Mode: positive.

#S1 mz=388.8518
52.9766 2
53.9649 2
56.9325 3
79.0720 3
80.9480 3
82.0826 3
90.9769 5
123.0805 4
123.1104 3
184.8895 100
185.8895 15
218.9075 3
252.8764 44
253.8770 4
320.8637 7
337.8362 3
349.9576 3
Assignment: Likely inorganic or metal-containing ion. Eluted at 424 s.

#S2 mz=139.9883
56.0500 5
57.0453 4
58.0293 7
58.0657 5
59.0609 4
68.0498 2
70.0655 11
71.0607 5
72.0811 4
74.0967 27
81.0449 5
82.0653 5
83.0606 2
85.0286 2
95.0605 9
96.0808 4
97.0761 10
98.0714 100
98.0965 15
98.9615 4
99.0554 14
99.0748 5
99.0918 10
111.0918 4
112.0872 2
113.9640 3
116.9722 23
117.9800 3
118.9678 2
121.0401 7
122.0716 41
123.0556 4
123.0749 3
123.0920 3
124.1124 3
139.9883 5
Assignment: Formula: undetermined. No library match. Eluted at 426 s.

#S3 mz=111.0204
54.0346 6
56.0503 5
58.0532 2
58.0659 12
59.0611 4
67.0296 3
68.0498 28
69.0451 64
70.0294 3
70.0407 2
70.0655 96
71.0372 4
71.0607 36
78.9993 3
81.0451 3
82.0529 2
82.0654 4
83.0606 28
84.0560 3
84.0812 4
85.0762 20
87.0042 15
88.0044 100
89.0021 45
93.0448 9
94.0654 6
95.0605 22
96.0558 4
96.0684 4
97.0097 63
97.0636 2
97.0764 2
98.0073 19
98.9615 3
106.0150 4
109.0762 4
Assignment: Formula: undetermined. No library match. Eluted at 426 s.

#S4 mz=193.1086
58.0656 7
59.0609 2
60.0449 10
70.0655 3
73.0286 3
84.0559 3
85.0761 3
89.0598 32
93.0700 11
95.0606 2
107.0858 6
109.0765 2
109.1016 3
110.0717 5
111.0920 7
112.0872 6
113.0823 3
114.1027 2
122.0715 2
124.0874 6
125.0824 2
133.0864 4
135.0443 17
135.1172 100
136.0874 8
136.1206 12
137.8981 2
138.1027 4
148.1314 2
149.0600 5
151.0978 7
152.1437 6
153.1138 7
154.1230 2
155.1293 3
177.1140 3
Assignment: Low-mass fragments fit 153.1138 C7H13N4+, 151.0978 C7H11N4+, 136.0874 C7H10N3+, 135.1172 C10H15+, 124.0874 C6H10N3+, 112.0872 C5H10N3+, 111.0920 C6H11N2+, 110.0717 C5H8N3+, 89.0598 C4H9O2+, 60.0449 C2H6NO+, 58.0656 C3H8N+. Commonly read as 89.0598 (polyethylene glycol unit), though other structures fit. Formula: undetermined. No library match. Eluted at 426 s.

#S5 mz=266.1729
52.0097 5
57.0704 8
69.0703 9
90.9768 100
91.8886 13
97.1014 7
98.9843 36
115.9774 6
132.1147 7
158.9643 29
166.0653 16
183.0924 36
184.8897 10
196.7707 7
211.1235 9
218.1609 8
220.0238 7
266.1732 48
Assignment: Ion formula probably C13H25NNaO3+. Another ion of the same compound would help confirm this. Much of the strong signal is not assigned to this ion. Eluted at 427 s.

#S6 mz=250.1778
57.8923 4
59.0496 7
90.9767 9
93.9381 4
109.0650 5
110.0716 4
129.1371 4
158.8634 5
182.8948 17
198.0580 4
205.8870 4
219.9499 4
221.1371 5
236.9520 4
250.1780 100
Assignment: Ion formula C13H25NNaO2+; adduct and structure open. Another ion of the same compound would help confirm this. Eluted at 428 s.

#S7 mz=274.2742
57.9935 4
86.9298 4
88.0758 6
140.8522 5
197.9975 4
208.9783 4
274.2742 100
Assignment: Ion formula C16H36NO2+; adduct and structure open. Eluted at 428 s.

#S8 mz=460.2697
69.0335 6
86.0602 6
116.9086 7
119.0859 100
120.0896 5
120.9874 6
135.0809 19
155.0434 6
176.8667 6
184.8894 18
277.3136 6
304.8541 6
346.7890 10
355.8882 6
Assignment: Low-mass fragments fit 135.0809 C9H11O+, 119.0859 C9H11+, 86.0602 C4H8NO+, 69.0335 C4H5O+. Formula candidates: C26H38NO6+ 0.25. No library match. Eluted at 430 s.

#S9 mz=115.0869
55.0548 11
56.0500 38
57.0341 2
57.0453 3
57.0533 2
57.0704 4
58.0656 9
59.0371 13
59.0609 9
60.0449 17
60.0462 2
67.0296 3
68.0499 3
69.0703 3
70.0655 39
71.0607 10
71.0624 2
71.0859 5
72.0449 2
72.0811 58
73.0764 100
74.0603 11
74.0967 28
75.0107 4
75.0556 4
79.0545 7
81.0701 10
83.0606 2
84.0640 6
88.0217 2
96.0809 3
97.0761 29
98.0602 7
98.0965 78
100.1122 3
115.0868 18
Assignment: C5H11N2O+; most likely C5H10N2O as [M+H]+. No structure assigned. Eluted at 432 s.
Assigned peaks: m/z 55.0548 C4H7+ (CH4N2O lost); m/z 56.0500 C3H6N+ (C2H5NO lost); m/z 57.0704 C4H9+ (CH2N2O lost); m/z 58.0656 C3H8N+ (C2H3NO lost); m/z 59.0609 C2H7N2+ (C3H4O lost); m/z 60.0449 C2H6NO+ (C3H5N lost); m/z 70.0655 C4H8N+ (CH3NO lost); m/z 71.0607 C3H7N2+ (C2H4O lost); m/z 72.0811 C4H10N+ (HNCO lost); m/z 73.0764 C3H9N2+ (C2H2O lost); m/z 74.0603 C3H8NO+ (C2H3N lost); m/z 97.0761 C5H9N2+ (H2O lost); m/z 98.0602 C5H8NO+ (NH3 lost); m/z 115.0868 C5H11N2O+ precursor

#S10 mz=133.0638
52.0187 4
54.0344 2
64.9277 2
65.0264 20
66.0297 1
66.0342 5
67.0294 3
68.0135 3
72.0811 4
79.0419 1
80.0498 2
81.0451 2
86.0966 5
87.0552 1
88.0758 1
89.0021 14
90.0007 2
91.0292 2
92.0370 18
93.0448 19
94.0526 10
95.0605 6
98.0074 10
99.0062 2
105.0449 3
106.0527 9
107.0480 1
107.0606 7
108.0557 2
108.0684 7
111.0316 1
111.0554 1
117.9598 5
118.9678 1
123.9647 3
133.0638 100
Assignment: Neutral losses: HCN to 106.0527. Low-mass fragments fit 105.0449 C6H5N2+, 93.0448 C5H5N2+, 91.0292 C5H3N2+, 86.0966 C5H12N+, 72.0811 C4H10N+, 67.0294 C3H3N2+, 66.0342 C4H4N+. Commonly read as 86.0966 (leucine or isoleucine immonium), though other structures fit. Formula: undetermined. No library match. Eluted at 433 s.

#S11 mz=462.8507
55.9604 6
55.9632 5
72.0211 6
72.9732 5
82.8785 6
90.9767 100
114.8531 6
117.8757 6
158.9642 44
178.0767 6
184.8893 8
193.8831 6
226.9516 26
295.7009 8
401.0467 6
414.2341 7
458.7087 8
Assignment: Likely salt cluster ion: C4H8O10Cl2Na6K+. Eluted at 433 s.

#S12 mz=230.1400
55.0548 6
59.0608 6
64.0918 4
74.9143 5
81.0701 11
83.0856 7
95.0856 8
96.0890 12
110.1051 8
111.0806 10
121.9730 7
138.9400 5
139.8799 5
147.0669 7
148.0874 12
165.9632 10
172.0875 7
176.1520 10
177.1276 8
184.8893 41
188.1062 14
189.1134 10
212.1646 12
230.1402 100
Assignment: Ion formula probably C12H16N5+. Another ion of the same compound would help confirm this. Eluted at 434 s.

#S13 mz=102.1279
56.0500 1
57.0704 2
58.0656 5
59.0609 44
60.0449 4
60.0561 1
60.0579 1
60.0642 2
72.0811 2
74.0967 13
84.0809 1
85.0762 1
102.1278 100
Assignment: Ion formula C6H16N+; adduct and structure open. Eluted at 435 s.

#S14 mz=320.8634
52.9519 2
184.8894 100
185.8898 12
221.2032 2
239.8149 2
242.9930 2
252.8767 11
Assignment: Likely inorganic or metal-containing ion. Eluted at 436 s.

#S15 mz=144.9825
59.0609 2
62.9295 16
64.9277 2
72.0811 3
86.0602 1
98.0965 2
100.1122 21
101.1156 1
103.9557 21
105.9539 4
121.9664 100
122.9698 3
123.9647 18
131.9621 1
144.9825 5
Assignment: Likely inorganic or metal-containing ion. Eluted at 436 s.

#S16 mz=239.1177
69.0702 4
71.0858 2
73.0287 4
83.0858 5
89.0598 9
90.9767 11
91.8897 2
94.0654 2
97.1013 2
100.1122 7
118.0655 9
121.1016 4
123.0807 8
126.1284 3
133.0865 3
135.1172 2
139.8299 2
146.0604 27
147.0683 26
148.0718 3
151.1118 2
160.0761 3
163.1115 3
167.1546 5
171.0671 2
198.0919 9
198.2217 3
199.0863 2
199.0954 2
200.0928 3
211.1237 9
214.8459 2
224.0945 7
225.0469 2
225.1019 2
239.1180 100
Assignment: Ion formula C15H15N2O+; adduct and structure open. A better scan would help confirm this. Eluted at 437 s.
Assigned peaks: m/z 69.0702 C5H9+; m/z 94.0654 C6H8N+; m/z 118.0655 C8H8N+; m/z 123.0807 C8H11O+; m/z 146.0604 C9H8NO+ (C6H7N lost); m/z 147.0683 C9H9NO+•; m/z 160.0761 C10H10NO+ (C5H5N lost); m/z 198.0919 C13H12NO+ (C2H3N lost); m/z 199.0863 C12H11N2O+ (C3H4 lost); m/z 211.1237 C14H15N2+ (CO lost); m/z 224.0945 C14H12N2O+•; m/z 225.1019 C14H13N2O+ (CH2 lost); m/z 239.1180 C15H15N2O+ precursor

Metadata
Organism: Homo sapiens
Acquired on: Q Exactive
Preparation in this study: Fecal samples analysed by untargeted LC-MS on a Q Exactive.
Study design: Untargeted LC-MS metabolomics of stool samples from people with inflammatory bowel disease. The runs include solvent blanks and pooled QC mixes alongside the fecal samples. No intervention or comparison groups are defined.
Clinical group: inflammatory bowel disease
Material: feces
Project: IBD Stool Samples Metabolomics
Repository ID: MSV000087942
